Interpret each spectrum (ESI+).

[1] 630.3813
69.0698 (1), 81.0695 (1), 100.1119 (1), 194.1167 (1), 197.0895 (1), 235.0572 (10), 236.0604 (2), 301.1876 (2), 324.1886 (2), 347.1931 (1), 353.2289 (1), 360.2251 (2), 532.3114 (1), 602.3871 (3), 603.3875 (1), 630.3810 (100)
C31H53N5NaO7+; most likely C31H53N5O7 as [M+Na]+. No structure assigned. (p = 0.74). tR 8.1 min.
Peaks:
  69.0698 C5H9+
  81.0695 C6H9+
  100.1119 C6H14N+
  194.1167 C11H16NO2+
  197.0895 C7H14N2NaO3+
  235.0572 C10H12NaO5+
  324.1886 C14H27N3NaO4+
  360.2251 C18H31N3NaO3+
  602.3871 C30H53N5NaO6+ (CO lost)
  630.3810 C31H53N5NaO7+ precursor
Candidates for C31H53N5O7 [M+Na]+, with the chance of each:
  0.38 CCC(C)C1N=C(O)C2CCCN2C(=O)C(CC(C)C)OC(=O)CCN=C(O)C(C)N(C)C(=O)C(C(C)CC)N(C)C1=O
  0.10 CCC(C)C1NC(=O)C2CCCN2C(=O)C(C(C)CC)OC(=O)CCNC(=O)C(C)N(C)C(=O)C(C(C)CC)N(C)C1=O
  0.05 CCCC1OC(=O)CCNC(=O)C(C)N(C)C(=O)C(C(C)CC)N(C)C(=O)C(C(C)CC)NC(=O)C2C(C)CCN2C1=O (in silico)
  0.47 none of these

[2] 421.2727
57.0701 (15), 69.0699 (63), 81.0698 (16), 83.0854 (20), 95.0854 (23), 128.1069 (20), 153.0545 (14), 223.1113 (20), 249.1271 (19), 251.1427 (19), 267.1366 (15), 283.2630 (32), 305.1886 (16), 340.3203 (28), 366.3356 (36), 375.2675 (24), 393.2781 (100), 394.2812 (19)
Tentative composition C28H37O3+. (p = 0.56). tR 8.1 min.
Peaks:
  57.0701 C4H9+
  69.0699 C5H9+
  81.0698 C6H9+
  83.0854 C6H11+
  95.0854 C7H11+
  153.0545 C8H9O3+
  223.1113 C16H15O+
  249.1271 C18H17O+
  251.1427 C18H19O+
  267.1366 C18H19O2+
  305.1886 C22H25O+
  375.2675 C27H35O+ (CH2O2 lost)
  393.2781 C27H37O2+ (CO lost)

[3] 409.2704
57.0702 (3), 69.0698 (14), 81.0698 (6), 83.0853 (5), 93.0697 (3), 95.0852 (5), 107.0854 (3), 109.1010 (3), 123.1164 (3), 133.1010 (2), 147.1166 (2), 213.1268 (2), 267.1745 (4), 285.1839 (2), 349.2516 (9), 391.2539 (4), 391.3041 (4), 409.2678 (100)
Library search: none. No formula scored well. By mass alone: 147.1166 C11H15+, 133.1010 C10H13+, 123.1164 C9H15+, 109.1010 C8H13+, 107.0854 C8H11+, 95.0852 C7H11+, 93.0697 C7H9+, 83.0853 C6H11+, 81.0698 C6H9+, 69.0698 C5H9+, 57.0702 C4H9+. tR 7.3 min.

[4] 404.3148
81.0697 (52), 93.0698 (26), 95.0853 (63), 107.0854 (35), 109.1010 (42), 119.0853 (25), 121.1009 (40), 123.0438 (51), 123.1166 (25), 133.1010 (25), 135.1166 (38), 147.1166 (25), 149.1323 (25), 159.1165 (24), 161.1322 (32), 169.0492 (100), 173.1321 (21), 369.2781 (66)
C25H42NO3+; most likely C25H38O3 as [M+NH4]+. No structure assigned. (p = 0.85). tR 7.3 min.
Peaks:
  81.0697 C6H9+
  93.0698 C7H9+
  95.0853 C7H11+
  107.0854 C8H11+
  109.1010 C8H13+
  119.0853 C9H11+
  121.1009 C9H13+
  123.0438 C7H7O2+
  123.1166 C9H15+
  133.1010 C10H13+
  135.1166 C10H15+
  147.1166 C11H15+
  149.1323 C11H17+
  159.1165 C12H15+
  161.1322 C12H17+
  173.1321 C13H17+
  369.2781 C25H37O2+ (H2O + NH3 lost)

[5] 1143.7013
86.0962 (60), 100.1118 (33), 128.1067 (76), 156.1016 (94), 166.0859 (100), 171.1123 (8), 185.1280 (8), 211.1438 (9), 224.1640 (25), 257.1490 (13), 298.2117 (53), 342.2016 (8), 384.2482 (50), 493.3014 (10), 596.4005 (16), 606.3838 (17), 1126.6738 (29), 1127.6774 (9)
Tentatively SDZ 90-215, CCC(C)C1C(=O)N(C)C(C(C)CC)C(=O)NCC(=O)N(C)C(C(C)C)C(=O)NC(Cc2ccc(OC)cc2)C(=O)OC(C)C(=O)N2CCCCC2C(=O)N(C)C(C(C)C)C(=O)NC(C(C)C)C(=O)N(C)C(CC(=O)O)C(=O)N1C or a related isomer (C57H91N9O14, [M+NH4]+). Likely class: Peptidomimetics. (p = 0.51). tR 8.0 min.
Peaks:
  86.0962 C5H12N+
  100.1118 C6H14N+
  128.1067 C7H14NO+
  156.1016 C8H14NO2+
  166.0859 C9H12NO2+
  171.1123 C8H15N2O2+
  185.1280 C9H17N2O2+
  211.1438 C11H19N2O2+
  224.1640 C13H22NO2+
  257.1490 C12H21N2O4+
  298.2117 C15H28N3O3+
  1126.6738 C57H92N9O14+ (NH3 lost)
Candidates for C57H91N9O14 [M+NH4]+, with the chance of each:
  0.38 SDZ 90-215, CCC(C)C1C(=O)N(C)C(C(C)CC)C(=O)NCC(=O)N(C)C(C(C)C)C(=O)NC(Cc2ccc(OC)cc2)C(=O)OC(C)C(=O)N2CCCCC2C(=O)N(C)C(C(C)C)C(=O)NC(C(C)C)C(=O)N(C)C(CC(=O)O)C(=O)N1C
  0.62 none of these

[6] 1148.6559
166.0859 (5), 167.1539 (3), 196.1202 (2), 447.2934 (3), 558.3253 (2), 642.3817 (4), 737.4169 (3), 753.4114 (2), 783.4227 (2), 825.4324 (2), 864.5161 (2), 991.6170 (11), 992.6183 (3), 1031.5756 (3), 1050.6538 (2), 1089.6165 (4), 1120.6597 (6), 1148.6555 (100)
Tentative composition C57H91N9NaO14+. (p = 0.83). tR 8.1 min.
Peaks:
  166.0859 C9H12NO2+
  167.1539 C10H19N2+
  196.1202 C10H16N2O2+•
  1120.6597 C56H91N9NaO13+ (CO lost)
  1148.6555 C57H91N9NaO14+ precursor

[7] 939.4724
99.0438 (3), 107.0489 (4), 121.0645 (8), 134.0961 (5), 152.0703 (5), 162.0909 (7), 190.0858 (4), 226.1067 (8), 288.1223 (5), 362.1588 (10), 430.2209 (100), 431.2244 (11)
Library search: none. No formula scored well. By mass alone: 152.0703 C8H10NO2+, 134.0961 C9H12N+, 121.0645 C8H9O+. tR 7.0 min.

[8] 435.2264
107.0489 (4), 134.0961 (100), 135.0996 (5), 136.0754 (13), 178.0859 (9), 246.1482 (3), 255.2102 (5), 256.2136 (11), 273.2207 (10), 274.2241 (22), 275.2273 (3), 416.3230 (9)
Tentative composition C26H31N2O4+. (p = 0.51). tR 6.9 min.
Peaks:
  107.0489 C7H7O+
  134.0961 C9H12N+
  136.0754 C8H10NO+
  178.0859 C10H12NO2+
  255.2102 C19H27+

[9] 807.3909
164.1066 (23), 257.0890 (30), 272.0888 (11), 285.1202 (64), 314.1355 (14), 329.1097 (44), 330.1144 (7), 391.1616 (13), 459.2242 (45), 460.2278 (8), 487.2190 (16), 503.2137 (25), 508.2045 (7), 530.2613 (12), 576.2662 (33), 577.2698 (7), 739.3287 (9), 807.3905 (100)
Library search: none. No formula scored well. Mass differences fit C5H8 to 739.3287. By mass alone: 164.1066 C10H14NO+. tR 6.8 min.

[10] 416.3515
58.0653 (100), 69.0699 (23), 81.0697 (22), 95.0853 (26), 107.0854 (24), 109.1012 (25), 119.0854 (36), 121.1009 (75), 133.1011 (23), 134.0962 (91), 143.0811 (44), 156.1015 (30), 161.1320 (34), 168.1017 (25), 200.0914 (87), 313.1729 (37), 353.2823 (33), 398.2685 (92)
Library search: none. No formula scored well. By mass alone: 161.1320 C12H17+, 156.1015 C8H14NO2+, 143.0811 C6H11N2O2+, 134.0962 C9H12N+, 133.1011 C10H13+, 121.1009 C9H13+, 119.0854 C9H11+, 109.1012 C8H13+, 107.0854 C8H11+, 95.0853 C7H11+, 81.0697 C6H9+, 69.0699 C5H9+, 58.0653 C3H8N+. tR 7.7 min.

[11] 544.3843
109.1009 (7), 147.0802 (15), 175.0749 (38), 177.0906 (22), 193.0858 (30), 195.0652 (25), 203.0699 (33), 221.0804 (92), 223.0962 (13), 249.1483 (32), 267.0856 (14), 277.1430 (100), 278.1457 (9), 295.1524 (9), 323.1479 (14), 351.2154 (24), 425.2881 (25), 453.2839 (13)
Tentative composition C29H54NO8+. (p = 0.59). tR 8.9 min.
Peaks:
  109.1009 C8H13+
  147.0802 C10H11O+
  175.0749 C11H11O2+
  177.0906 C11H13O2+
  193.0858 C11H13O3+
  195.0652 C10H11O4+
  203.0699 C12H11O3+
  221.0804 C12H13O4+
  223.0962 C12H15O4+
  249.1483 C15H21O3+
  267.0856 C13H15O6+
  277.1430 C16H21O4+
  295.1524 C16H23O5+
  425.2881 C24H41O6+

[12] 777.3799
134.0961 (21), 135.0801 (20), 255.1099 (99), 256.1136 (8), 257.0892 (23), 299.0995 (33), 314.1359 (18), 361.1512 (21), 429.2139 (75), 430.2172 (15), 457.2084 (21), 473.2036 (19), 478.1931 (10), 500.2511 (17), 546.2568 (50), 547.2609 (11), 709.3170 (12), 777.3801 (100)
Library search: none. No formula scored well. Mass differences fit C5H8 to 709.3170. By mass alone: 135.0801 C9H11O+, 134.0961 C9H12N+. tR 6.9 min.

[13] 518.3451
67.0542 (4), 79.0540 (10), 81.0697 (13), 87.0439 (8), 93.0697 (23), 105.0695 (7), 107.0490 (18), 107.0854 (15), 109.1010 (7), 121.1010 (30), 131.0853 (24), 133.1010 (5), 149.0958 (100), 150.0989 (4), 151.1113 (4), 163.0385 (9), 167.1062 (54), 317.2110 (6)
C30H48NO6+; most likely C30H44O6 as [M+NH4]+. No structure assigned. (p = 0.81). tR 8.8 min.
Peaks:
  67.0542 C5H7+
  79.0540 C6H7+
  81.0697 C6H9+
  87.0439 C4H7O2+
  93.0697 C7H9+
  105.0695 C8H9+
  107.0490 C7H7O+
  107.0854 C8H11+
  109.1010 C8H13+
  121.1010 C9H13+
  131.0853 C10H11+
  133.1010 C10H13+
  149.0958 C10H13O+
  151.1113 C10H15O+
  163.0385 C9H7O3+
  167.1062 C10H15O2+
  317.2110 C20H29O3+

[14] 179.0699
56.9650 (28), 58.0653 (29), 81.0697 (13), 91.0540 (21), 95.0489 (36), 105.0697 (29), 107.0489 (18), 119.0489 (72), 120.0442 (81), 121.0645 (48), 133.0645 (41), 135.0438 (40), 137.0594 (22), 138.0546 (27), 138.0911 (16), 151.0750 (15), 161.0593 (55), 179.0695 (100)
C10H11O3+; most likely C10H10O3 as [M+H]+. No structure assigned. (p = 0.88). tR 7.5 min.
Peaks:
  81.0697 C6H9+ (C4H2O3 lost)
  91.0540 C7H7+ (C3H4O3 lost)
  95.0489 C6H7O+ (C4H4O2 lost)
  105.0697 C8H9+ (C2H2O3 lost)
  107.0489 C7H7O+ (C3H4O2 lost)
  119.0489 C8H7O+ (C2H4O2 lost)
  121.0645 C8H9O+ (C2H2O2 lost)
  133.0645 C9H9O+ (CH2O2 lost)
  135.0438 C8H7O2+ (C2H4O lost)
  137.0594 C8H9O2+ (C2H2O lost)
  151.0750 C9H11O2+ (CO lost)
  161.0593 C10H9O2+ (H2O lost)
  179.0695 C10H11O3+ precursor

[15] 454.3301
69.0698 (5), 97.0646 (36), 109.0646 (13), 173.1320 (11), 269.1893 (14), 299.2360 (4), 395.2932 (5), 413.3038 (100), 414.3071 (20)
Tentative composition C29H44NO3+. (p = 0.81). tR 8.4 min.
Peaks:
  69.0698 C5H9+
  97.0646 C6H9O+
  109.0646 C7H9O+
  173.1320 C13H17+
  269.1893 C19H25O+
  299.2360 C21H31O+
  395.2932 C27H39O2+ (C2H5NO lost)
  413.3038 C27H41O3+ (C2H3N lost)

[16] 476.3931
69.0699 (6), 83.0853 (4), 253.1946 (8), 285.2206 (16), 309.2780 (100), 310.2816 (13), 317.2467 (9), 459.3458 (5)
C26H54NO6+; most likely C26H50O6 as [M+NH4]+. No structure assigned. Much of the strong signal is not assigned to this ion. tR 8.6 min.

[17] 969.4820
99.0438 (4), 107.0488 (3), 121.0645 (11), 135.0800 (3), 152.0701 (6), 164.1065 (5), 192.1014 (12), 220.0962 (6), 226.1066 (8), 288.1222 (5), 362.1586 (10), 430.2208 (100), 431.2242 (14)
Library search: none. No formula scored well. By mass alone: 164.1065 C10H14NO+, 152.0701 C8H10NO2+, 121.0645 C8H9O+. tR 7.0 min.

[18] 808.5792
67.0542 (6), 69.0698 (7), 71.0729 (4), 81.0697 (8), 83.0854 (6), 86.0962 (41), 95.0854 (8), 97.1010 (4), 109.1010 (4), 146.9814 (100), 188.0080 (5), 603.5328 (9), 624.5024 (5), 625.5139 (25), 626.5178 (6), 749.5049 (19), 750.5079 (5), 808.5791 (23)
C44H84NNaO8P+; most likely C44H84NO8P as [M+Na]+. No structure assigned. Likely class: Glycerophospholipids. (p = 0.82). tR 8.1 min.
Peaks:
  67.0542 C5H7+
  69.0698 C5H9+
  81.0697 C6H9+
  83.0854 C6H11+
  86.0962 C5H12N+
  95.0854 C7H11+
  109.1010 C8H13+
  146.9814 C2H5NaO4P+
  188.0080 C4H8NNaO4P+
  749.5049 C41H75NaO8P+ (C3H9N lost)
  808.5791 C44H84NNaO8P+ precursor

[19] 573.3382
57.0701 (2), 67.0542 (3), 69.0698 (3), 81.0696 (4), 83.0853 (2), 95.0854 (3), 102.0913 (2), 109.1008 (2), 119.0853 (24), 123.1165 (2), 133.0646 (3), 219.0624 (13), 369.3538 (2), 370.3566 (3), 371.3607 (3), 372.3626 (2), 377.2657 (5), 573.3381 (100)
Tentative composition C31H50NaO8+. (p = 0.63). tR 8.1 min.
Peaks:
  57.0701 C4H9+
  67.0542 C5H7+
  69.0698 C5H9+
  81.0696 C6H9+
  83.0853 C6H11+
  95.0854 C7H11+
  109.1008 C8H13+
  119.0853 C9H11+
  123.1165 C9H15+
  133.0646 C9H9O+
  219.0624 C10H12NaO4+
  377.2657 C21H38NaO4+
  573.3381 C31H50NaO8+ precursor

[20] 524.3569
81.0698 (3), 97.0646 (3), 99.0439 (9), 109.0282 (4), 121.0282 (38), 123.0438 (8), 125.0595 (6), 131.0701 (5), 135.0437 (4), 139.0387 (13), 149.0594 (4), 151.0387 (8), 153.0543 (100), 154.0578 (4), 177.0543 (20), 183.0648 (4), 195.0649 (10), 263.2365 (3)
C29H50NO7+; most likely C29H46O7 as [M+NH4]+. No structure assigned. (p = 0.81). tR 8.2 min.
Peaks:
  99.0439 C5H7O2+
  121.0282 C7H5O2+
  123.0438 C7H7O2+
  125.0595 C7H9O2+
  131.0701 C6H11O3+
  139.0387 C7H7O3+
  149.0594 C9H9O2+
  151.0387 C8H7O3+
  153.0543 C8H9O3+
  177.0543 C10H9O3+
  195.0649 C10H11O4+

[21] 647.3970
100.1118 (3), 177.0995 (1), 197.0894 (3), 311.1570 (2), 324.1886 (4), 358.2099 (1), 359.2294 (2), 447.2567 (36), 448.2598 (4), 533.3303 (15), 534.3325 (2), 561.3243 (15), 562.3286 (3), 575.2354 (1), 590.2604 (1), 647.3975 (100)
C32H56N4NaO8+; most likely C32H56N4O8 as [M+Na]+. No structure assigned. (p = 0.81). tR 7.4 min.
Peaks:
  100.1118 C6H14N+
  177.0995 C8H14N2NaO+
  197.0894 C7H14N2NaO3+
  311.1570 C13H24N2NaO5+
  324.1886 C14H27N3NaO4+
  447.2567 C21H36N4NaO5+
  561.3243 C27H46N4NaO7+ (C5H10O lost)
  647.3975 C32H56N4NaO8+ precursor

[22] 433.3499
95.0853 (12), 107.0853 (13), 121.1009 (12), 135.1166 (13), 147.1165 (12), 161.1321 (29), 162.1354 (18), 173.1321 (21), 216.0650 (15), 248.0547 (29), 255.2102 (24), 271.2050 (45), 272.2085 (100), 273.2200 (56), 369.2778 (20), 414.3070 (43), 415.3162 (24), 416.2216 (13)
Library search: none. No formula scored well. By mass alone: 173.1321 C13H17+, 161.1321 C12H17+, 147.1165 C11H15+, 135.1166 C10H15+, 121.1009 C9H13+, 107.0853 C8H11+, 95.0853 C7H11+. tR 7.3 min.

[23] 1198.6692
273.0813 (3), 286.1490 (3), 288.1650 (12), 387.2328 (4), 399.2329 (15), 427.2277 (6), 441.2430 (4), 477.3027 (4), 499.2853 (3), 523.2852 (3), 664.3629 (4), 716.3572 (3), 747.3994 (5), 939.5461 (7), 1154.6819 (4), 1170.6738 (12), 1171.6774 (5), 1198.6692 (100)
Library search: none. No formula scored well. Mass differences fit CO to 1170.6738, CO2 to 1154.6819. tR 8.3 min.

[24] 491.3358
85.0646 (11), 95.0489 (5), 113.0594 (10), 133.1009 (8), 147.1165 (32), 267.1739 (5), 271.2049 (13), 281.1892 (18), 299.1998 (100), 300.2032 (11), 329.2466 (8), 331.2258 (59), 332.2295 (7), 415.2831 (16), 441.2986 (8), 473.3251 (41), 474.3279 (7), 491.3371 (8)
C29H47O6+; most likely C29H46O6 as [M+H]+. No structure assigned. (p = 0.81). tR 6.8 min.
Peaks:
  85.0646 C5H9O+
  95.0489 C6H7O+
  113.0594 C6H9O2+
  133.1009 C10H13+
  147.1165 C11H15+
  267.1739 C19H23O+
  271.2049 C19H27O+
  299.1998 C20H27O2+
  329.2466 C22H33O2+
  331.2258 C21H31O3+
  415.2831 C26H39O4+ (C3H8O2 lost)
  441.2986 C28H41O4+ (CH6O2 lost)
  473.3251 C29H45O5+ (H2O lost)
  491.3371 C29H47O6+ precursor

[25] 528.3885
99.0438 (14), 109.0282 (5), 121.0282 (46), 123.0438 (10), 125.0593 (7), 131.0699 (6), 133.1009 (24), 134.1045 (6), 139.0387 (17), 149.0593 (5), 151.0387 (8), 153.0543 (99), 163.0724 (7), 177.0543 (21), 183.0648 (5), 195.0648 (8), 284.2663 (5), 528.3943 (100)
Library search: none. No formula scored well. By mass alone: 153.0543 C8H9O3+, 139.0387 C7H7O3+, 133.1009 C10H13+, 131.0699 C6H11O3+, 125.0593 C7H9O2+, 123.0438 C7H7O2+, 109.0282 C6H5O2+, 99.0438 C5H7O2+. tR 9.0 min.

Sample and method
Species: Alternaria
Instrument: Q Exactive
Sample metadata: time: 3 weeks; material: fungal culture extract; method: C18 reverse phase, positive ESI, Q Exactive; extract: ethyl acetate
Title: Chemical and Genetic Fungal Diversity
Accession: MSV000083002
